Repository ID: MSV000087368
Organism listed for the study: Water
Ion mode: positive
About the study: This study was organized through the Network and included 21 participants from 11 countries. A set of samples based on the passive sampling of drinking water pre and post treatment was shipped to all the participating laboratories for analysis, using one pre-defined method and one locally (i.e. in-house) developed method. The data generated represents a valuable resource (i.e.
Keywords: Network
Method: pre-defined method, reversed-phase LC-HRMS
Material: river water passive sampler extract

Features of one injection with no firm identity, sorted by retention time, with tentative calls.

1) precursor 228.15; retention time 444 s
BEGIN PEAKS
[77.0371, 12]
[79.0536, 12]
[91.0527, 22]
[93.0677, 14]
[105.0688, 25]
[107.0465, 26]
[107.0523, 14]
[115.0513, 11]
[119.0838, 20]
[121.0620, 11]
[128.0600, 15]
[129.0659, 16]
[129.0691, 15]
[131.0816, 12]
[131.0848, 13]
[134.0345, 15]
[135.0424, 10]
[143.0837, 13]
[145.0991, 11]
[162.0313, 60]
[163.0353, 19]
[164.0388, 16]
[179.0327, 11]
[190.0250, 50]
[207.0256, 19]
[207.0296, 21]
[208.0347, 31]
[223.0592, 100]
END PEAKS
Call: No confident formula. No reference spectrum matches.

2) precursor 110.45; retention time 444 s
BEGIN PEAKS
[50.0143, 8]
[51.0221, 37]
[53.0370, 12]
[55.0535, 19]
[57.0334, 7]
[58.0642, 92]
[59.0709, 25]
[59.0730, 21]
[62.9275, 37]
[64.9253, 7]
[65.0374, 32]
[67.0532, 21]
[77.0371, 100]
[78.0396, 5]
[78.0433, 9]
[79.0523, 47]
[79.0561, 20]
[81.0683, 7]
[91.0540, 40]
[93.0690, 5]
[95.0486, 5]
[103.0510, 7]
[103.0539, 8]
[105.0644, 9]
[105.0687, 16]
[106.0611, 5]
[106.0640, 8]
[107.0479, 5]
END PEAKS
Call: No confident formula. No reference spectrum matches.

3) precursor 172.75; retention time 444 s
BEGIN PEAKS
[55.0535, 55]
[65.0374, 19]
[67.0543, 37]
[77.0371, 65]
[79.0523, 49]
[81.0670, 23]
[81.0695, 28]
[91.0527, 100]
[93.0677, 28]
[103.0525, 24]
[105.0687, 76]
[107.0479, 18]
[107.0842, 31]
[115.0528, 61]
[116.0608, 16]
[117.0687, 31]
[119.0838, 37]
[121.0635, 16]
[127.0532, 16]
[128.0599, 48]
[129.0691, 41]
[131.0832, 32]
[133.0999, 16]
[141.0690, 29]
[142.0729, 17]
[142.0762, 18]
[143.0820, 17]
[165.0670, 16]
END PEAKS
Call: No confident formula. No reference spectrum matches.

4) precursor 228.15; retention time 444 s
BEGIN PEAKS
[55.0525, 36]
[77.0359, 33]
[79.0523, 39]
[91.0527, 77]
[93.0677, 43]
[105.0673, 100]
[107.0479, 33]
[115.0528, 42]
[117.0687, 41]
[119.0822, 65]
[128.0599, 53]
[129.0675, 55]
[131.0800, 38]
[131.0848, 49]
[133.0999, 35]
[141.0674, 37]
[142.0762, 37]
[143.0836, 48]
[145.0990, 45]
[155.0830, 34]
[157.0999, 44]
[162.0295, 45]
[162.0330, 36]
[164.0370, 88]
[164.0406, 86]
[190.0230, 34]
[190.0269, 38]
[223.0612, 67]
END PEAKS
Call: No confident formula. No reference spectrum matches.

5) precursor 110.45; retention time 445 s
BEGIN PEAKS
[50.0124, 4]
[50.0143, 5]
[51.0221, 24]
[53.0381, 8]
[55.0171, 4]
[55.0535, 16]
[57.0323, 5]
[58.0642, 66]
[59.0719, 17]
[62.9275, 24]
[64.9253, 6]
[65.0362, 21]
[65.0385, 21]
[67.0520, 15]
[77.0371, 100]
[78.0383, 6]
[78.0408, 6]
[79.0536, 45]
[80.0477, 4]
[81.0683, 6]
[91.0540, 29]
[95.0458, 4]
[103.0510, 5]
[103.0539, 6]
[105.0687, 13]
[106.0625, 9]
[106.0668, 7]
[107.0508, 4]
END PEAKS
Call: No confident formula. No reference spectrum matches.

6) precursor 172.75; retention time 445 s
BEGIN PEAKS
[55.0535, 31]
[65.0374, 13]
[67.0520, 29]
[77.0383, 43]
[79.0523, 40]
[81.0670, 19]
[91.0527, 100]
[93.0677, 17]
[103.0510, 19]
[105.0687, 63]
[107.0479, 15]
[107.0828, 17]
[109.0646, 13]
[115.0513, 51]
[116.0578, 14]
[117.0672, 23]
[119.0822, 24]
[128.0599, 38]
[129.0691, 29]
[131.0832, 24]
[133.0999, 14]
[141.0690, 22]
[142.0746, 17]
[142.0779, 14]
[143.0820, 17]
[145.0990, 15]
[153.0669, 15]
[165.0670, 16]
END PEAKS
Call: No confident formula. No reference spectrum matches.

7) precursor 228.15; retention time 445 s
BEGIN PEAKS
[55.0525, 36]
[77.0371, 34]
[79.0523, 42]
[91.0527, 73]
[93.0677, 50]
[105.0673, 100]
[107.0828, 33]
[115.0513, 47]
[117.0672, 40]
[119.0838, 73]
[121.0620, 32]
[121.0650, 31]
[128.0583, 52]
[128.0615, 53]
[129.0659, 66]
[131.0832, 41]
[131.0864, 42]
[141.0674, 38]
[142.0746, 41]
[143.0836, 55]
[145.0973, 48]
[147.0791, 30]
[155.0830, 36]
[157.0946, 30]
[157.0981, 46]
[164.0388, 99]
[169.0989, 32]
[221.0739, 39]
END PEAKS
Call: No confident formula. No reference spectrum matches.

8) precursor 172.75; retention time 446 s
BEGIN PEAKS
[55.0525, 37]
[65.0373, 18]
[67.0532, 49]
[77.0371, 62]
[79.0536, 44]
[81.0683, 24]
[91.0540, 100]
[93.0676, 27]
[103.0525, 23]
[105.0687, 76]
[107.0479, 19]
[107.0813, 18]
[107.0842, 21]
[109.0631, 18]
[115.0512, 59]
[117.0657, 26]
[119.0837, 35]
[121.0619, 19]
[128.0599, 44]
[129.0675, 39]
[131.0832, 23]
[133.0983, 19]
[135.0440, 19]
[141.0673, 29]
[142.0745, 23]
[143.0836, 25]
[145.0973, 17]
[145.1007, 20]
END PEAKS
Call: No confident formula. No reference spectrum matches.

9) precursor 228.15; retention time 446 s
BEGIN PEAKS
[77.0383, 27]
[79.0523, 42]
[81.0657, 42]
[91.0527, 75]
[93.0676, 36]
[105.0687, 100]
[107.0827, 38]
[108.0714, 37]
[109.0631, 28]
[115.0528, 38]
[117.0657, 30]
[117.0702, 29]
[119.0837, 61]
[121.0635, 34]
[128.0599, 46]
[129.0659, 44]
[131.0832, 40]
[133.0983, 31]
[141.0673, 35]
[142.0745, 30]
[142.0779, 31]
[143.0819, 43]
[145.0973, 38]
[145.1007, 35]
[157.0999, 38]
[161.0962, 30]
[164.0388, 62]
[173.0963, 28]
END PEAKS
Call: Fragments with one fitting formula: 117.0702 C9H9+, 77.0383 C6H5+. No confident formula. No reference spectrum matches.

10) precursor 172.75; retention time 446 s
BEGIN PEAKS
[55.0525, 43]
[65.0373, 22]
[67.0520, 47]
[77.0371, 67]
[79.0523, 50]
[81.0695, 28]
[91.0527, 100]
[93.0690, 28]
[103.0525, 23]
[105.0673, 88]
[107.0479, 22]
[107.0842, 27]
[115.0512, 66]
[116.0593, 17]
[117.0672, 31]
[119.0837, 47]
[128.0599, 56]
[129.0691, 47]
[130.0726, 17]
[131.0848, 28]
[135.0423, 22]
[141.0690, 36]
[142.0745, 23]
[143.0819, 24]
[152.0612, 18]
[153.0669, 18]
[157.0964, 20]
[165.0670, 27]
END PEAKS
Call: No confident formula. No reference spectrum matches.

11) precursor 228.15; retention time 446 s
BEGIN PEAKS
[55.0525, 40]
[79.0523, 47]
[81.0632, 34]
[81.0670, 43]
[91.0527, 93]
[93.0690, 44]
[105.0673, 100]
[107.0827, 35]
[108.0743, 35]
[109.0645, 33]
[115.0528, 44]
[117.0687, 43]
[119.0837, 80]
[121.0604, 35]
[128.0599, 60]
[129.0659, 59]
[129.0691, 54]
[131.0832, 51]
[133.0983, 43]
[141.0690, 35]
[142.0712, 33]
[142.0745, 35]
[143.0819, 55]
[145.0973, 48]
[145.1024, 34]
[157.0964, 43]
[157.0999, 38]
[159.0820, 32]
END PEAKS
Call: No confident formula. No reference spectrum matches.

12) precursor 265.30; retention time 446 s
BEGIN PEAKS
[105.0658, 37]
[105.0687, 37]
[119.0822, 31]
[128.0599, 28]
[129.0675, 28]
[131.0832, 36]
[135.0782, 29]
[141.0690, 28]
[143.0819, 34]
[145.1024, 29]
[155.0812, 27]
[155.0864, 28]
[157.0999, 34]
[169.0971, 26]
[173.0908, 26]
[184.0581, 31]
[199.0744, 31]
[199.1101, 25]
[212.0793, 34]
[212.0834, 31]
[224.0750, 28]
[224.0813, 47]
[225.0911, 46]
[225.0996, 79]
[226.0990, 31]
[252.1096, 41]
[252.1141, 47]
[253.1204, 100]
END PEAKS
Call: No confident formula. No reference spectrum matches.

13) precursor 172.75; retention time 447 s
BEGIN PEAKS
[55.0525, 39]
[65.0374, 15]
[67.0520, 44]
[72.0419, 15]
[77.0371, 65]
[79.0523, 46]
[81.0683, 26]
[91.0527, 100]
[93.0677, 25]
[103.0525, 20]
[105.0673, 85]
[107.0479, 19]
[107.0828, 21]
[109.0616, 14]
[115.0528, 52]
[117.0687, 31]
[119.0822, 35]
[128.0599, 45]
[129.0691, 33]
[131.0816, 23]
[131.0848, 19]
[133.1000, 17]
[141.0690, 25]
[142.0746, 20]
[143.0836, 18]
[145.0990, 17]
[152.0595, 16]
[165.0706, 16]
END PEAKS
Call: No confident formula. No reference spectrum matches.

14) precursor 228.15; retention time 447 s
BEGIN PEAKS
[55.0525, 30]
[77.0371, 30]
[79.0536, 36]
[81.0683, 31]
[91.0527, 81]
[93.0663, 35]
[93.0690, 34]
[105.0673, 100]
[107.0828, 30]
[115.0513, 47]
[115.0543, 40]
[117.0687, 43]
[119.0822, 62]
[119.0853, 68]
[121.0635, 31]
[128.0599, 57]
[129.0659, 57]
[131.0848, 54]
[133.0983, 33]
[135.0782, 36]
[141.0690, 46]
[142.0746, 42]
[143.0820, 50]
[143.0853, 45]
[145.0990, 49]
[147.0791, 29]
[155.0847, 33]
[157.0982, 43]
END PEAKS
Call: Fragments with one fitting formula: 143.0853 C11H11+, 119.0853 C9H11+, 115.0543 C9H7+. No confident formula. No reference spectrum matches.

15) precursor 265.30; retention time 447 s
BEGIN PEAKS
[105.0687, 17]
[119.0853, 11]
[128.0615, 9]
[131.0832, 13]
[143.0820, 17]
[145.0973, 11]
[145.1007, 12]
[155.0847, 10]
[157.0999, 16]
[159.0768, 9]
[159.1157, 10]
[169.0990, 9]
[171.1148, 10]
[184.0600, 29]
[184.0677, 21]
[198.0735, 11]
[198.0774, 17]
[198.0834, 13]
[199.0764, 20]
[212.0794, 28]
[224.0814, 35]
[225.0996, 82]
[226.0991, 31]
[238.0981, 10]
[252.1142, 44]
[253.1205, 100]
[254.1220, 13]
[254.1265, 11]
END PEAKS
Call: No confident formula. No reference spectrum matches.

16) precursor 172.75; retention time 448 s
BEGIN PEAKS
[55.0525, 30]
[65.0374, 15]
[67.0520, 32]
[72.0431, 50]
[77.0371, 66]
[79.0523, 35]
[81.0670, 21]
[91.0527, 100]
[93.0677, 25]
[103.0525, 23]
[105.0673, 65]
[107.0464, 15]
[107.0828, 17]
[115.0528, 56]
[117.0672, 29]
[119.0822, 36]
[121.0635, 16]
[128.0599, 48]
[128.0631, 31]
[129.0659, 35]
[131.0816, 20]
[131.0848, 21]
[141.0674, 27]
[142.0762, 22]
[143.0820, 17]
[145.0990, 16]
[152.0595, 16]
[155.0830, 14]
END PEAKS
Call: No confident formula. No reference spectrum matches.

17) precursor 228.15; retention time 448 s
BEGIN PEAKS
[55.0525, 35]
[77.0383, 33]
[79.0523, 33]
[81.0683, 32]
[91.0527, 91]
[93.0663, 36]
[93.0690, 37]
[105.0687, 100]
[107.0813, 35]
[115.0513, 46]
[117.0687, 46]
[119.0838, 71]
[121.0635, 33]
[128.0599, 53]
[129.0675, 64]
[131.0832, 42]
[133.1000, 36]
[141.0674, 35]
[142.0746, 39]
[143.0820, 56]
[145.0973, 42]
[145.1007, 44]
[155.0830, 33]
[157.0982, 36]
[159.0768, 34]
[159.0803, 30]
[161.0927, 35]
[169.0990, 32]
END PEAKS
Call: Fragments with one fitting formula: 159.0803 C11H11O+, 107.0813 C3H11N2O2+, 77.0383 C6H5+. No confident formula. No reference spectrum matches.

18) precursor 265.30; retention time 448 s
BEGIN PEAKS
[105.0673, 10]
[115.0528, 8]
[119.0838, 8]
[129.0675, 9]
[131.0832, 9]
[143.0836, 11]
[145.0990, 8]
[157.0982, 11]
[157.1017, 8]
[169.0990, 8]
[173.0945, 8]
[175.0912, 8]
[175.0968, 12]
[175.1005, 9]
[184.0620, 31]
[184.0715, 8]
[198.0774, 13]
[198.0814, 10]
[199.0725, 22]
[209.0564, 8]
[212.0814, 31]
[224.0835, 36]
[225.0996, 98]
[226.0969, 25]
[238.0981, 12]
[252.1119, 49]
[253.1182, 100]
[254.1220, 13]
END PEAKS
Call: No confident formula. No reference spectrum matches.

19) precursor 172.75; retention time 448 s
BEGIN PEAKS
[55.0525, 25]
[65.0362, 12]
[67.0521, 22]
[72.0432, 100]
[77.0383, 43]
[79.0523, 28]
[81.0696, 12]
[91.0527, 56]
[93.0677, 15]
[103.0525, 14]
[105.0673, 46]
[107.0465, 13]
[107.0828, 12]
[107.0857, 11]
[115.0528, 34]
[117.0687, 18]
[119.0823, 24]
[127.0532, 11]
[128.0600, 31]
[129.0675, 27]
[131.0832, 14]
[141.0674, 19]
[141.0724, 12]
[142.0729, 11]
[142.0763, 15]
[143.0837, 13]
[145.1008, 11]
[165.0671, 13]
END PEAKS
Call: No confident formula. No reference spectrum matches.
